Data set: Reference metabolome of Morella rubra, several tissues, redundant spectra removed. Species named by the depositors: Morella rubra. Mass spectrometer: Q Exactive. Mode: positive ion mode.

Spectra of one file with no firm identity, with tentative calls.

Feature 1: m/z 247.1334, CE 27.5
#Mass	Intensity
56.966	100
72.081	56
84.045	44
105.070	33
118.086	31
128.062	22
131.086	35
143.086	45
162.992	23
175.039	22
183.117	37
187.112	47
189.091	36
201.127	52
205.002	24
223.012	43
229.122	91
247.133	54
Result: Mass differences fit H2O to 229.122, CH2O2 to 201.127, C2H4O2 to 187.112, CH2O2 + H2O to 183.117. Small ions: 143.086 C11H11+, 131.086 C10H11+, 105.070 C8H9+.

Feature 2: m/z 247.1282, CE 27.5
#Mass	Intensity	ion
55.055	8	C4H7+
69.901	4
72.081	100	C4H10N+
84.045	62	C4H6NO+
105.070	3
118.086	48	C5H12NO2+
130.050	11	C5H8NO3+
131.086	4
143.085	4
156.102	5	C8H14NO2+
183.117	5
184.097	19	C9H14NO3+
187.111	5
189.090	3
201.127	6
229.122	10
230.102	12	C10H16NO5+
247.129	15	C10H19N2O5+ (precursor)
Result: Tentatively gamma-glutamylvaline, CC(C)C(NC(=O)CCC(N)C(=O)O)C(=O)O (C10H18N2O5, [M+H]+).
Possible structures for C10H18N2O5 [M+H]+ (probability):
69% gamma-glutamylvaline, CC(C)C(NC(=O)CCC(N)C(=O)O)C(=O)O
4% 2-amino-5-[[(1S)-1-carboxybutyl]amino]-5-oxopentanoic acid, CCCC(NC(=O)CCC(N)C(=O)O)C(=O)O
27% not listed

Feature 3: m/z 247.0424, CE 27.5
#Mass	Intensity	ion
65.082	1
72.081	4
80.110	2
81.070	2
88.919	1
91.055	1
105.070	1
117.069	2
143.086	2
147.903	1
159.117	1
167.031	2	C6H8NaO4+
194.182	2
201.127	2
229.032	33	C7H10NaO7+
229.122	5
247.042	100	C7H12NaO8+ (precursor)
Result: Tentative composition C7H12NaO8+. This spectrum alone may not be enough to confirm it.
Possible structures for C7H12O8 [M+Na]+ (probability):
8% O=C(O)OCC1OC(O)C(O)C(O)C1O
4% 2,3-dihydroxy-3-(3,4,5-trihydroxyoxolan-2-yl)propanoic acid, O=C(O)C(O)C(O)C1OC(O)C(O)C1O
88% not listed

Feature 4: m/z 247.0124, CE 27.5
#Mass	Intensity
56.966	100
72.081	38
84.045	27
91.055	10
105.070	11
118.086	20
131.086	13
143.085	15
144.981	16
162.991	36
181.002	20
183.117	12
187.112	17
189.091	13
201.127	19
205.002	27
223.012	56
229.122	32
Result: Mass differences fit C2H2O to 205.002.

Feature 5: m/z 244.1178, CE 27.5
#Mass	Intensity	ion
55.055	3
68.050	3
69.071	32	C5H9+
73.029	7	C3H5O2+
73.066	12	C4H9O+
84.045	4	C4H6NO+
85.029	26	C4H5O2+
86.097	24	C5H12N+
96.045	4
97.065	5	C6H9O+
102.055	3
130.050	14	C5H8NO3+
141.091	4
142.050	86	C6H8NO3+
156.065	6	C7H10NO3+
169.086	55	C9H13O3+
198.112	100	C10H16NO3+
244.118	100	C11H18NO5+ (precursor)
Result: C11H18NO5+; most likely C11H17NO5 as [M+H]+. No structure assigned.
Possible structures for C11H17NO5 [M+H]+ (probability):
37% CC(C)CC(C(=O)O)N1CC(C(=O)O)CC1=O
5% CCC(C)C(C(=O)O)N1CC(C(=O)O)CC1=O
58% not listed

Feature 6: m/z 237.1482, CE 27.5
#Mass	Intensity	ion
55.055	41	C4H7+
83.050	51	C5H7O+
83.086	54	C6H11+
93.070	23	C7H9+
95.086	26	C7H11+
107.086	43	C8H11+
109.101	39	C8H13+
111.044	29	C6H7O2+
121.065	28	C8H9O+
121.101	23	C9H13+
136.088	46	C9H12O+•
137.096	32	C9H13O+
149.132	30	C11H17+
161.096	22	C11H13O+
177.127	28	C12H17O+
179.107	90	C11H15O2+
195.138	64	C12H19O2+
237.148	100	C14H21O3+ (precursor)
Result: C14H21O3+; most likely C14H20O3 as [M+H]+. No structure assigned.

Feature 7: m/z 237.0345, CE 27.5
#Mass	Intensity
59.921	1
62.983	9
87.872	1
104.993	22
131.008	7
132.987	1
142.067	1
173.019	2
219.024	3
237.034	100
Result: Mass differences fit H2O to 219.024, CH2O2 + H2O to 173.019, C5H8O4 to 104.993.

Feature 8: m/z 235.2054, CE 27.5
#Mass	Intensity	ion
57.071	7	C4H9+
67.055	20	C5H7+
79.055	9	C6H7+
81.070	23	C6H9+
91.055	12	C7H7+
93.070	14	C7H9+
95.086	23	C7H11+
105.070	9	C8H9+
107.086	8	C8H11+
109.102	10	C8H13+
119.086	14	C9H11+
121.101	11	C9H13+
133.101	10	C10H13+
135.117	9	C10H15+
147.117	7	C11H15+
175.075	100
217.195	17	C16H25+
235.205	23	C16H27O+ (precursor)
Result: Ion formula C16H27O+; adduct and structure open.

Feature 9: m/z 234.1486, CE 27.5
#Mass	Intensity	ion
69.071	10	C5H9+
81.071	6	C6H9+
123.044	6	C7H7O2+
129.070	11	C10H9+
131.049	7	C9H7O+
136.062	100
143.049	5
147.044	8	C9H7O2+
148.052	5
149.060	20	C9H9O2+
157.065	9	C11H9O+
161.060	28	C10H9O2+
162.067	5
164.071	42	C9H10NO2+
175.075	33	C11H11O2+
199.112	6	C14H15O+
217.122	38	C14H17O2+
234.152	20	C14H20NO2+ (precursor)
Result: Ion formula C14H20NO2+; adduct and structure open.

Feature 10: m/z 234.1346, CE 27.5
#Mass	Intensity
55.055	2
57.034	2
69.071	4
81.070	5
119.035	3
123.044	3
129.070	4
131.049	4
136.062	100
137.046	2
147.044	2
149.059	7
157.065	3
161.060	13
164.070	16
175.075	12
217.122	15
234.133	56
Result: Candidate ion formulas, none certain: C11H16N5O+, score 0.09. Small ions: 136.062 C5H6N5+. Often a marker: 136.062 (protonated adenine); isomers are possible.

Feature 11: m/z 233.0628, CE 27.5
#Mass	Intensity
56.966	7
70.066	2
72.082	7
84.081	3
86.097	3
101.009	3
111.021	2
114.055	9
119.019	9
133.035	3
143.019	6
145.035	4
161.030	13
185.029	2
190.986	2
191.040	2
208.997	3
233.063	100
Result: Small ions: 114.055 C5H8NO2+.

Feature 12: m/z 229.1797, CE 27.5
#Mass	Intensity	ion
55.055	75	C4H7+
67.055	32	C5H7+
69.071	25	C5H9+
81.070	29	C6H9+
83.050	62	C5H7O+
83.086	39	C6H11+
85.065	34	C5H9O+
107.086	42	C8H11+
109.101	100	C8H13+
123.117	45	C9H15+
127.112	37	C8H15O+
135.117	32	C10H15+
167.143	39	C11H19O+
168.093	27
169.122	62	C10H17O2+
183.117	49
193.159	27	C13H21O+
211.169	73	C13H23O2+
Result: C13H25O3+; most likely C13H24O3 as [M+H]+. No structure assigned.

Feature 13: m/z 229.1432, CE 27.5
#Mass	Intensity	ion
55.055	9	C4H7+
57.034	20	C3H5O+
67.055	100	C5H7+
81.070	16	C6H9+
91.055	11	C7H7+
109.101	80	C8H13+
128.062	12	C10H8+•
131.085	10	C10H11+
143.086	24	C11H11+
153.070	10
155.085	16
157.101	10	C12H13+
168.093	27
173.117	24	C9H17O3+
183.117	58
201.127	13
211.111	10
229.144	20	C12H21O4+ (precursor)
Result: C12H21O4+; most likely C12H20O4 as [M+H]+. No structure assigned.

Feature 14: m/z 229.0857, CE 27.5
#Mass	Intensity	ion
91.055	50	C7H7+ benzyl/tropylium
105.070	17	C8H9+
107.049	100	C7H7O+
119.049	32	C8H7O+
128.062	22	C10H8+•
129.070	15	C10H9+
131.086	18	C10H11+
135.044	72	C8H7O2+
143.086	41	C11H11+
153.070	22	C12H9+
155.085	31	C12H11+
157.101	16	C12H13+
165.070	19	C13H9+
168.093	41	C13H12+•
183.117	96
187.112	15
201.127	23
229.086	90	C14H13O3+ (precursor)
Result: Likely Resveratrol, Oc1ccc(C=Cc2cc(O)cc(O)c2)cc1 (C14H12O3, [M+H]+).
Possible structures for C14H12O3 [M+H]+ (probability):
80% Resveratrol, Oc1ccc(C=Cc2cc(O)cc(O)c2)cc1
4% 5-[(E)-2-(3-hydroxyphenyl)ethenyl]benzene-1,3-diol, Oc1cccc(C=Cc2cc(O)cc(O)c2)c1
16% not listed

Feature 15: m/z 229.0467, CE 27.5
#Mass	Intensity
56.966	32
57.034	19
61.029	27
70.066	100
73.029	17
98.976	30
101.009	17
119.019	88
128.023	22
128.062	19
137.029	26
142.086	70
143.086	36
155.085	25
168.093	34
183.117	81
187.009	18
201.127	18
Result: No annotation.

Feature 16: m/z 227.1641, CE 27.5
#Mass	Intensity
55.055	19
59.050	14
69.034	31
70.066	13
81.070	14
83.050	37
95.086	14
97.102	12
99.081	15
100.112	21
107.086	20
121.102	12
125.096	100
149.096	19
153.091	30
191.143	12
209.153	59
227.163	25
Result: Mass differences fit H2O to 209.153, 2 H2O to 191.143. Small ions: 153.091 C9H13O2+, 125.096 C8H13O+, 121.102 C9H13+, 107.086 C8H11+, 99.081 C6H11O+, 97.102 C7H13+, 95.086 C7H11+, 81.070 C6H9+.

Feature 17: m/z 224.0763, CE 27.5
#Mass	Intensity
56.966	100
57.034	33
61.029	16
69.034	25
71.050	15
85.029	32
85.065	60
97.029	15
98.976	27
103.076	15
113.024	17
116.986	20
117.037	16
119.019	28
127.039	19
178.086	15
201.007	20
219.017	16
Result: Not annotated.

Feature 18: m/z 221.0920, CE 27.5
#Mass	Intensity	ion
56.966	7
81.071	4	C6H9+
82.029	3
94.065	4	C6H8N+
95.086	3
111.081	4
119.086	3
121.065	3
130.065	71	C9H8N+
132.044	47	C8H6NO+
133.101	3
148.075	3
157.076	27	C10H9N2+
158.060	89	C10H8NO+
175.087	100	C10H11N2O+
203.082	4
204.065	6	C11H10NO3+
221.093	19	C11H13N2O3+ (precursor)
Result: Tentatively Oxindolylalanine, NC(CC1C(=O)Nc2ccccc21)C(=O)O (C11H12N2O3, [M+H]+).
Possible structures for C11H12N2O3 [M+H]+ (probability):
62% Oxindolylalanine, NC(CC1C(=O)Nc2ccccc21)C(=O)O
4% O=C(O)C1CC2c3ccccc3NOC2N1
4% 2-(3-amino-2-oxo-3,4-dihydro-1H-quinolin-4-yl)acetic acid, NC1C(=O)Nc2ccccc2C1CC(=O)O
3% O=C(O)C1CC2(O)c3ccccc3NC2N1
27% not listed

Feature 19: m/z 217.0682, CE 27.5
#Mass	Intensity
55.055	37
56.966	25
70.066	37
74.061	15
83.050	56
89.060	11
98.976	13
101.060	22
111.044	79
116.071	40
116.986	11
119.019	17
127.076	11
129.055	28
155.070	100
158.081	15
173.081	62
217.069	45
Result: Small ions: 101.060 C5H9O2+.

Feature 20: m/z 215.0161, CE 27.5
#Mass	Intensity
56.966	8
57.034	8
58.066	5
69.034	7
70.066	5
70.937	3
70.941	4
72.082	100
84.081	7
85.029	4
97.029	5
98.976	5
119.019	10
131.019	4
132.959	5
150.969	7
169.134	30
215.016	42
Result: Tentative composition C6H8NaO7+. This spectrum alone may not be enough to confirm it. Some main peaks are unassigned, so the spectrum may be mixed.

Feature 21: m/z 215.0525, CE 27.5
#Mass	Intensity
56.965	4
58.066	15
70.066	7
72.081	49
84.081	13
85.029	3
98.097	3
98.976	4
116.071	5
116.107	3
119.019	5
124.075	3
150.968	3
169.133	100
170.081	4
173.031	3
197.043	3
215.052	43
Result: No confident match or formula.

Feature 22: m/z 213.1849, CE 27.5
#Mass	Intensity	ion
55.055	12	C4H7+
69.071	19	C5H9+
79.055	8	C6H7+
81.071	22	C6H9+
83.086	12	C6H11+
93.070	18	C7H9+
95.086	44	C7H11+
97.102	10	C7H13+
99.081	41	C6H11O+
107.086	43	C8H11+
109.102	10	C8H13+
111.081	18	C7H11O+
121.101	66
135.117	14	C10H15+
137.133	11	C10H17+
177.164	100	C13H21+
195.174	13	C13H23O+
213.185	11	C13H25O2+ (precursor)
Result: C13H25O2+; most likely C13H24O2 as [M+H]+. No structure assigned.

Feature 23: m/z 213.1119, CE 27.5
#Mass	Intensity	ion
78.047	3
79.055	9	C6H7+
91.055	6	C7H7+
95.050	4	C6H7O+
103.055	10	C8H7+
105.070	7	C8H9+
107.049	62	C7H7O+
115.054	3
119.049	3
123.044	7	C7H7O2+
124.052	4
135.080	15	C9H11O+
143.085	3
154.062	3
163.075	26	C10H11O2+
167.070	100	C9H11O3+
180.078	4
195.101	14	C11H15O3+
Result: Tentatively 4-(3-hydroxypropyl)-2,6-dimethoxyphenol, COc1cc(CCCO)cc(OC)c1O (C11H16O4, [M+H]+).
Possible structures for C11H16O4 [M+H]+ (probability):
66% 4-(3-hydroxypropyl)-2,6-dimethoxyphenol, COc1cc(CCCO)cc(OC)c1O
34% not listed

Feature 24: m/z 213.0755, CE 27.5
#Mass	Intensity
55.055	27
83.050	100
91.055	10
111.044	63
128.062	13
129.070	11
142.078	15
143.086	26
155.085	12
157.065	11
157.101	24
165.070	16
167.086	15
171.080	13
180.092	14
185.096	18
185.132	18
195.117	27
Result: Ion formula C10H13O5+; adduct and structure open.

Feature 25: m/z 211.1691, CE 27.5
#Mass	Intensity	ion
55.055	13	C4H7+
67.055	24	C5H7+
69.071	16	C5H9+
81.071	26	C6H9+
83.050	12	C5H7O+
93.070	12	C7H9+
95.086	39	C7H11+
107.086	22	C8H11+
109.065	12	C7H9O+
109.101	100	C8H13+
119.086	23
123.081	14	C8H11O+
133.101	18	C10H13+
135.117	61	C10H15+
137.096	17	C9H13O+
151.148	12	C11H19+
175.148	17	C13H19+
193.159	16	C13H21O+
Result: C13H23O2+; most likely C13H22O2 as [M+H]+. No structure assigned.
